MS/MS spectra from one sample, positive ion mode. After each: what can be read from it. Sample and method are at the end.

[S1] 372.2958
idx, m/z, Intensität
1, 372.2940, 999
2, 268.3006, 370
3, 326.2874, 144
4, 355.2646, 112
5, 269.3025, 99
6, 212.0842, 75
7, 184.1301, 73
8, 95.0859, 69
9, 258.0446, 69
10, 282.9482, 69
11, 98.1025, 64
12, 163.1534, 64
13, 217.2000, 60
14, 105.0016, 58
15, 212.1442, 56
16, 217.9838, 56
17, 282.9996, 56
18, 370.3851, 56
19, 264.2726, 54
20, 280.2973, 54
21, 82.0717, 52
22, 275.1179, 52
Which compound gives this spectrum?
Best ion formula, uncertain: C21H42NO2S+. A better scan would help confirm this. Retention time: 627 s.

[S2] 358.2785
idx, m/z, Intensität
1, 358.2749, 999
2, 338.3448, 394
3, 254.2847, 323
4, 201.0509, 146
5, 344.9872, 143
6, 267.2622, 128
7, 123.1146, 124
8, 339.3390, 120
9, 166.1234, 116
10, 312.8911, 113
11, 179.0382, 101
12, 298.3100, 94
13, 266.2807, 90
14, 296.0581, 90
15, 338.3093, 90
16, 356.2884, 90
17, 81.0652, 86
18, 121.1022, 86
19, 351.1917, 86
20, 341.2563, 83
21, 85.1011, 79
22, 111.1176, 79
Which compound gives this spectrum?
Small ions: 121.1022 C9H13+, 111.1176 C8H15+, 85.1011 C6H13+. Retention time: 598 s.

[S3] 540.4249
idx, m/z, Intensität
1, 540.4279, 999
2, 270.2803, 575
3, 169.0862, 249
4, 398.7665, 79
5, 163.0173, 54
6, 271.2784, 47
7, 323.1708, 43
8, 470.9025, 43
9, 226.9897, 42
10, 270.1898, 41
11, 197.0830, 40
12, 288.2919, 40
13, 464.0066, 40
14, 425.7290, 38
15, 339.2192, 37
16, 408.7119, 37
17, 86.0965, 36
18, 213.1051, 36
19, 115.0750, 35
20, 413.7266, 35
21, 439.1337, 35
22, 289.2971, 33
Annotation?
Best ion formula, uncertain: C31H58NO6+. A better scan would help confirm this. Retention time: 588 s.
Peaks: 540.4279 C31H58NO6+ (precursor); 339.2192 C19H31O5+; 288.2919 C17H38NO2+; 270.2803 C17H36NO+; 169.0862 C9H13O3+; 115.0750 C6H11O2+; 86.0965 C5H12N+

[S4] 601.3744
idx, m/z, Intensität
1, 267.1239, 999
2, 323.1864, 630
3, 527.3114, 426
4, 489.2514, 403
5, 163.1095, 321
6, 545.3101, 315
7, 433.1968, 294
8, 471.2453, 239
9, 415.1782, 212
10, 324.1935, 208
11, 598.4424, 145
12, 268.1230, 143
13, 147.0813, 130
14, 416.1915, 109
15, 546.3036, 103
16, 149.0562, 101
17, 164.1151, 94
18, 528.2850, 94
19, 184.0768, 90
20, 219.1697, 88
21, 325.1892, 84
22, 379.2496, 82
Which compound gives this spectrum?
Precursor loses C4H8 to 545.3101. Retention time: 623 s.

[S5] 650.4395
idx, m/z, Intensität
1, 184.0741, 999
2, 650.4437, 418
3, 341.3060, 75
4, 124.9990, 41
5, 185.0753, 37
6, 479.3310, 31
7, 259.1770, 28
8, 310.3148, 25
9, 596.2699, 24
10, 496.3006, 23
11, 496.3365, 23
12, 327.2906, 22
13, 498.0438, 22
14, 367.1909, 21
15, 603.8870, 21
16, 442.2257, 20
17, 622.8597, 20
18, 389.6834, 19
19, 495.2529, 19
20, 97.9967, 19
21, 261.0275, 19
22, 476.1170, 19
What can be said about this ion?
Ion C33H65NO9P+, likely [M+H]+ of C33H64NO9P; structure open. Likely class: Glycerophospholipids. Retention time: 576 s.
Peaks: 650.4437 C33H65NO9P+ (precursor); 341.3060 C21H41O3+; 184.0741 C5H15NO4P+; 124.9990 C2H6O4P+

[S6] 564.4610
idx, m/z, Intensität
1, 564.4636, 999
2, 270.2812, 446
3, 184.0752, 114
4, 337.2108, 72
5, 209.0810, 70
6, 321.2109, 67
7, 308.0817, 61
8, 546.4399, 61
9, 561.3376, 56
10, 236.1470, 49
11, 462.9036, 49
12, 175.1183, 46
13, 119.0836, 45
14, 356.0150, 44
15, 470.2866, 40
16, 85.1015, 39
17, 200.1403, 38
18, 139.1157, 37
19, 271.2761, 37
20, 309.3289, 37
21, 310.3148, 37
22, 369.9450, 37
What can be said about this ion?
Small ions: 85.1015 C6H13+. Retention time: 587 s.

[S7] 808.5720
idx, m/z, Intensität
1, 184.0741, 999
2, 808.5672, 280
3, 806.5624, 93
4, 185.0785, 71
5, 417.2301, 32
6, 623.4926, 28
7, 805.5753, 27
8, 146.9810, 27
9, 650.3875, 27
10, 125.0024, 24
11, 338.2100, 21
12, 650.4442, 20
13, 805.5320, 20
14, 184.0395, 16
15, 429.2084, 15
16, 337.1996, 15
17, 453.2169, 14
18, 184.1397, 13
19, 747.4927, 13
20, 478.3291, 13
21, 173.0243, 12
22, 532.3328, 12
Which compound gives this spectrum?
[M+H]+ of C42H82NO11P; a weak lead is CCCCCCCCCCCCCCCC(=O)OCC(COP(=O)([O-])OCC[N+](C)(C)C)OC(=O)CCCCCCCC1OOC(CCCCCCCC)O1 or something close to it. Retention time: 578 s.
Peaks: 184.0741 C5H15NO4P+

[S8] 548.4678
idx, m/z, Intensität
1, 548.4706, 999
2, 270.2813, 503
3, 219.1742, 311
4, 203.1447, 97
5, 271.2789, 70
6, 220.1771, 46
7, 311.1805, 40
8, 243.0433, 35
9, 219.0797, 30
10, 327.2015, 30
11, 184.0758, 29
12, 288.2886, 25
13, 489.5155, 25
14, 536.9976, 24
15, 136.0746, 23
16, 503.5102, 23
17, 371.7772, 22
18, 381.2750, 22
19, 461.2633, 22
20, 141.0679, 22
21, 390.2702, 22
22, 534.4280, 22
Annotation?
Candidate ion formulas, none certain: C34H62NO4+ 0.69. Under C34H62NO4+: main product ions: 288.2886 C17H38NO2+, 270.2813 C17H36NO+, 219.1742 C15H23O+, 203.1447 C14H19O+, 184.0758 C12H10NO+. Retention time: 600 s.

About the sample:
Organism or sample type: Mus musculus
MS platform: Bruker impact HD (Q-TOF)
Preparation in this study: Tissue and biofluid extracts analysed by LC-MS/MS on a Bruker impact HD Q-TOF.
Sample metadata: material: fetal liver; time: embryonic day 17.5; treatment: saline (vehicle control)
Study: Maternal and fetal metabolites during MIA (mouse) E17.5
